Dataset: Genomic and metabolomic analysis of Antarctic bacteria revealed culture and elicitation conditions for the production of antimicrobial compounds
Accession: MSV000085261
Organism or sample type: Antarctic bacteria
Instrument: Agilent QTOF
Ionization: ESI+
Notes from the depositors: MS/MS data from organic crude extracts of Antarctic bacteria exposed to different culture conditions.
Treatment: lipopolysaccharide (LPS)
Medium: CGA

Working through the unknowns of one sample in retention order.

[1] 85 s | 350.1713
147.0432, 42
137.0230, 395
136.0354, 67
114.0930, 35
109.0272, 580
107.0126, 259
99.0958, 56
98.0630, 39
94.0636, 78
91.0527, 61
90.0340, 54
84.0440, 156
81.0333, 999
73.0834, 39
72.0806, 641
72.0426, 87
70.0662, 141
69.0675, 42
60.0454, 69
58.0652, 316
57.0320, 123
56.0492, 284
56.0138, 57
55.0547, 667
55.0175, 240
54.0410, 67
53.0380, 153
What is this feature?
Fragments with one fitting formula: 90.0340 C6H4N+, 72.0806 C4H10N+, 72.0426 C3H6NO+, 70.0662 C4H8N+, 60.0454 C2H6NO+, 58.0652 C3H8N+, 57.0320 C3H5O+, 56.0492 C3H6N+, 56.0138 C2H2NO+, 55.0547 C4H7+, 55.0175 C3H3O+. Ranked ion formulas (unconfirmed): C22H24NO3+ (score 0.10, explains 95%).

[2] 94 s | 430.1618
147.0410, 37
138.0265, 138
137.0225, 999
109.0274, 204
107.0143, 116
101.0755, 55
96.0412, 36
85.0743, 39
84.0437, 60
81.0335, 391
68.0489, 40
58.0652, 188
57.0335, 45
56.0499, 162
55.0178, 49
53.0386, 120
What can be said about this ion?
Fragments with one fitting formula: 58.0652 C3H8N+, 56.0499 C3H6N+, 53.0386 C4H5+.

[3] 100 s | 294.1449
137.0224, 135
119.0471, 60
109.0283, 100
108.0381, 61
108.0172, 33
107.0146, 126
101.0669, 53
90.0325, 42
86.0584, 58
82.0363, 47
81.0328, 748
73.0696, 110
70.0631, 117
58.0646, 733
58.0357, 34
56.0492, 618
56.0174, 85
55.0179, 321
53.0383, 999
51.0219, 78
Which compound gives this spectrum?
Fragments with one fitting formula: 86.0584 C4H8NO+, 58.0646 C3H8N+, 56.0492 C3H6N+, 55.0179 C3H3O+. Ranked ion formulas (unconfirmed): C14H20N3O4+ (score 0.10, explains 73%).

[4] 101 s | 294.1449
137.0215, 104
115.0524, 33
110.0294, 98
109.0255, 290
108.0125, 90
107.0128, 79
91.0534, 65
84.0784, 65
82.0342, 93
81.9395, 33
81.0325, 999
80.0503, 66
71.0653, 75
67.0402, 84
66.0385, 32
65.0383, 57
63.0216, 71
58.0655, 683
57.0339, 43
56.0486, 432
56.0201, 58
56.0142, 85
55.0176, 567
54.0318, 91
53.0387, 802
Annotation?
Fragments with one fitting formula: 80.0503 C5H6N+, 58.0655 C3H8N+, 56.0486 C3H6N+, 56.0142 C2H2NO+, 55.0176 C3H3O+, 53.0387 C4H5+. Ranked ion formulas (unconfirmed): C14H20N3O4+ (score 0.12, explains 77%).

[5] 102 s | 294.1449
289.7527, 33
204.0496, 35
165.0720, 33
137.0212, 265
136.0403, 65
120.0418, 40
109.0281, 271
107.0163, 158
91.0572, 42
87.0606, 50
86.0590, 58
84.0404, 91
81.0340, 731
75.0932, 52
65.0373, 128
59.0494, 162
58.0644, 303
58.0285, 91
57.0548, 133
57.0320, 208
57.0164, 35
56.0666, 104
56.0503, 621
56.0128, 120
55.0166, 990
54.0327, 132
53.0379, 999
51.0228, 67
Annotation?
Fragments with one fitting formula: 86.0590 C4H8NO+, 59.0494 C3H7O+, 58.0644 C3H8N+, 58.0285 C2H4NO+, 57.0320 C3H5O+, 56.0503 C3H6N+, 56.0128 C2H2NO+, 55.0166 C3H3O+, 54.0327 C3H4N+. Ranked ion formulas (unconfirmed): C14H20N3O4+ (score 0.10, explains 86%).

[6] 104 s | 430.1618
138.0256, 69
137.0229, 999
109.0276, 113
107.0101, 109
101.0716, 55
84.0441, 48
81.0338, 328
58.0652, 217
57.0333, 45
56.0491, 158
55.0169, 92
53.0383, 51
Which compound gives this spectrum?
Fragments with one fitting formula: 101.0716 C4H9N2O+, 58.0652 C3H8N+, 56.0491 C3H6N+, 55.0169 C3H3O+. Ranked ion formulas (unconfirmed): C18H28N3O7S+ (score 0.09, explains 93%).

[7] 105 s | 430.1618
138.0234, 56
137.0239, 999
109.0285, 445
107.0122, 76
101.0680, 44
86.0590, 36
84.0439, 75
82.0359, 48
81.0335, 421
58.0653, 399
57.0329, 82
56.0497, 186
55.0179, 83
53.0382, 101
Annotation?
Fragments with one fitting formula: 58.0653 C3H8N+, 57.0329 C3H5O+, 56.0497 C3H6N+, 55.0179 C3H3O+. Ranked ion formulas (unconfirmed): C18H28N3O7S+ (score 0.11, explains 93%).

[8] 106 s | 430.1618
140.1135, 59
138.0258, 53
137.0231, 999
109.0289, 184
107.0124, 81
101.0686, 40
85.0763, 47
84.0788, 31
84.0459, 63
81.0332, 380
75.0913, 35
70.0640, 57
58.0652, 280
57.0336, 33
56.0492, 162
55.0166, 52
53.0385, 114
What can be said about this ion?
Fragments with one fitting formula: 70.0640 C4H8N+, 58.0652 C3H8N+, 56.0492 C3H6N+, 55.0166 C3H3O+, 53.0385 C4H5+.

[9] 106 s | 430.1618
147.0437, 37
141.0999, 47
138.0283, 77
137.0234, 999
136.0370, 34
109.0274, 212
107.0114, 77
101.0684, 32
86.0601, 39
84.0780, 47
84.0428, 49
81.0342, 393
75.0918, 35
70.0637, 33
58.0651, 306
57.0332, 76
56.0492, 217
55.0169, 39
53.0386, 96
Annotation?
Fragments with one fitting formula: 58.0651 C3H8N+, 57.0332 C3H5O+, 56.0492 C3H6N+, 53.0386 C4H5+.

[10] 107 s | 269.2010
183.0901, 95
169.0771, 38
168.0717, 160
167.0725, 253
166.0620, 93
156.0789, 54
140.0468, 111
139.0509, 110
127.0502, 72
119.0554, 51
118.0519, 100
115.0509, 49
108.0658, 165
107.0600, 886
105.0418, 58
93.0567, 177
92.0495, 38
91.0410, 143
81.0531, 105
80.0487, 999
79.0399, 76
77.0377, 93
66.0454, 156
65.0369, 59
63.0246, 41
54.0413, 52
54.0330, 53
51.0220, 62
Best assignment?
[M+H]+ of C18H24N2, probably 6PPD, CC(C)CC(C)Nc1ccc(Nc2ccccc2)cc1. Class: Organonitrogen compounds.
Peak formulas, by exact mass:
51.0220: C4H3+
54.0330: C3H4N+
65.0369: C5H5+
77.0377: C6H5+ phenyl
80.0487: C5H6N+ loss of C13H19N
107.0600: C6H7N2+ loss of C12H18
156.0789: C11H10N+ loss of C7H15N
183.0901: C12H11N2+ loss of C6H14
Possible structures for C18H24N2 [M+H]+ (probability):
6PPD, CC(C)CC(C)Nc1ccc(Nc2ccccc2)cc1: 88%
4-N-hexan-2-yl-1-N-phenylbenzene-1,4-diamine, CCCCC(C)Nc1ccc(Nc2ccccc2)cc1: 4%
not listed: 8%

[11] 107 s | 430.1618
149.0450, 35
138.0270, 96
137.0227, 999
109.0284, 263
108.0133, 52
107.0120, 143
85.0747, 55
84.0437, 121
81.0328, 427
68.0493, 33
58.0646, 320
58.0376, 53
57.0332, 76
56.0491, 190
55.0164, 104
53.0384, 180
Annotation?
Fragments with one fitting formula: 85.0747 C4H9N2+, 58.0646 C3H8N+, 57.0332 C3H5O+, 56.0491 C3H6N+, 55.0164 C3H3O+. Ranked ion formulas (unconfirmed): C18H28N3O7S+ (score 0.09, explains 91%).

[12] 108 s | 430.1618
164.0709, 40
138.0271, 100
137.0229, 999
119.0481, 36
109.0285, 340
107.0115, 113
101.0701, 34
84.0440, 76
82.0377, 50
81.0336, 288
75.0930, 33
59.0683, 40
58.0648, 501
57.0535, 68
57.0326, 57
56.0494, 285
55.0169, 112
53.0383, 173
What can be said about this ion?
Fragments with one fitting formula: 58.0648 C3H8N+, 57.0326 C3H5O+, 56.0494 C3H6N+, 55.0169 C3H3O+. Ranked ion formulas (unconfirmed): C18H28N3O7S+ (score 0.11, explains 88%).

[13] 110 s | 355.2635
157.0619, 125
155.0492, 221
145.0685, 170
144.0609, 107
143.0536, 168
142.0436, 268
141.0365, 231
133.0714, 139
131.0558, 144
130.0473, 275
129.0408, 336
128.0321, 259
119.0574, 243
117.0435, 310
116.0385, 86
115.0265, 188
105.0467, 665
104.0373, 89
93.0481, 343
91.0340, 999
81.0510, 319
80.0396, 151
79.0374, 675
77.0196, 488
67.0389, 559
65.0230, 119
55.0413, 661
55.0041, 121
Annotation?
Tentative composition C24H35O2+. This ion alone may not settle the call. Much of the strong signal is not assigned to this ion.

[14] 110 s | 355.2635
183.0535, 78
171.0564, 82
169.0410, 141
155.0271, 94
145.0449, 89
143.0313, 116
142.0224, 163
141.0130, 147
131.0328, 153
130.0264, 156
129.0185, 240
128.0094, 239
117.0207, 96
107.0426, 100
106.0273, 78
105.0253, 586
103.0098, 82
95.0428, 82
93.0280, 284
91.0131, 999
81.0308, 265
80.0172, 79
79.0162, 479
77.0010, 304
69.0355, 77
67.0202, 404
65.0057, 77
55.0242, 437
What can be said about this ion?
Tentative composition C24H35O2+. This ion alone may not settle the call. Much of the strong signal is not assigned to this ion.

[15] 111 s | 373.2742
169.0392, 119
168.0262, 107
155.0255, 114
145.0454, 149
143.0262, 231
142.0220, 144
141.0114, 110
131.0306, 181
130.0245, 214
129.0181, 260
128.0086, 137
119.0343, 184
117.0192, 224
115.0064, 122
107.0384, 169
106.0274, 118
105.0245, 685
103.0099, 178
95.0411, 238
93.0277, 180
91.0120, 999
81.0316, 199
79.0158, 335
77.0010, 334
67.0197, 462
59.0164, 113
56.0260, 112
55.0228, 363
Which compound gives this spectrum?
Ion formula C24H37O3+; adduct and structure open. A better scan would help confirm this. Much of the strong signal is not assigned to this ion.

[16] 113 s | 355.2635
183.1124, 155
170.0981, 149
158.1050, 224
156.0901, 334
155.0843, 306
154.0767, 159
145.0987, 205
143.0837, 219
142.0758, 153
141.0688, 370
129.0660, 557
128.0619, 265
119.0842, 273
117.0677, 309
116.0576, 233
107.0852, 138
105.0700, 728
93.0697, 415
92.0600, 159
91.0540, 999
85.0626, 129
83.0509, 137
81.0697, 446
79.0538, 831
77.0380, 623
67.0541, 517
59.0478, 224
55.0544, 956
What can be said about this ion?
Tentative composition C24H35O2+. This ion alone may not settle the call.
Peak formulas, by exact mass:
55.0544: C4H7+
59.0478: C3H7O+
67.0541: C5H7+
77.0380: C6H5+
79.0538: C6H7+
81.0697: C6H9+
91.0540: C7H7+
93.0697: C7H9+
105.0700: C8H9+
107.0852: C8H11+
119.0842: C9H11+
141.0688: C11H9+
143.0837: C11H11+
155.0843: C12H11+

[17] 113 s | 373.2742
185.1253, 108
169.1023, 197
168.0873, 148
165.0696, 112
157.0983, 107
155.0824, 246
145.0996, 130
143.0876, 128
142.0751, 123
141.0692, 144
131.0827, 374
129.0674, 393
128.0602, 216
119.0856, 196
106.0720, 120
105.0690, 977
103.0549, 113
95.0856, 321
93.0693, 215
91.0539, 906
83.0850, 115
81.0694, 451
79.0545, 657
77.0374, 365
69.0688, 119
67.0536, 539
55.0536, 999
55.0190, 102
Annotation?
Likely formula C24H36O3 ([M+H]+, ion C24H37O3+). Class: Steroids and steroid derivatives.
Peak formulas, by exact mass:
55.0190: C3H3O+
55.0536: C4H7+
67.0536: C5H7+
69.0688: C5H9+
77.0374: C6H5+
79.0545: C6H7+
81.0694: C6H9+
83.0850: C6H11+
91.0539: C7H7+
93.0693: C7H9+
95.0856: C7H11+
103.0549: C8H7+
105.0690: C8H9+
119.0856: C9H11+
141.0692: C11H9+
145.0996: C11H13+
165.0696: C13H9+
169.1023: C13H13+

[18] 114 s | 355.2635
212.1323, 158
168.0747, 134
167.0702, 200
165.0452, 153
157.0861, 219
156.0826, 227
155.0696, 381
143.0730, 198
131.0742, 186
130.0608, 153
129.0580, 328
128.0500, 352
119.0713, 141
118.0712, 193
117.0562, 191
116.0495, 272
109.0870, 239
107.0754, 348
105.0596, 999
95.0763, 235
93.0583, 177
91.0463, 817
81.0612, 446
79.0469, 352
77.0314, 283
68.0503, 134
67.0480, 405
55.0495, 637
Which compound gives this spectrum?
Tentative composition C24H35O2+. This ion alone may not settle the call. Much of the strong signal is not assigned to this ion.

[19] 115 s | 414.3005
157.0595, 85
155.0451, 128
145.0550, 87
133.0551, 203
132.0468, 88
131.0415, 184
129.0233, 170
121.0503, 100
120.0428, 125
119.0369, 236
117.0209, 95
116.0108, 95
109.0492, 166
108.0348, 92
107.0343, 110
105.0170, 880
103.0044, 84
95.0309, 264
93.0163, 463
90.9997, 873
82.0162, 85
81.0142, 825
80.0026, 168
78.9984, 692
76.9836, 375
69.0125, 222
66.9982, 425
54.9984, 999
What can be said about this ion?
Tentative composition C26H40NO3+. A better scan would help confirm this. Much of the strong signal is not assigned to this ion.
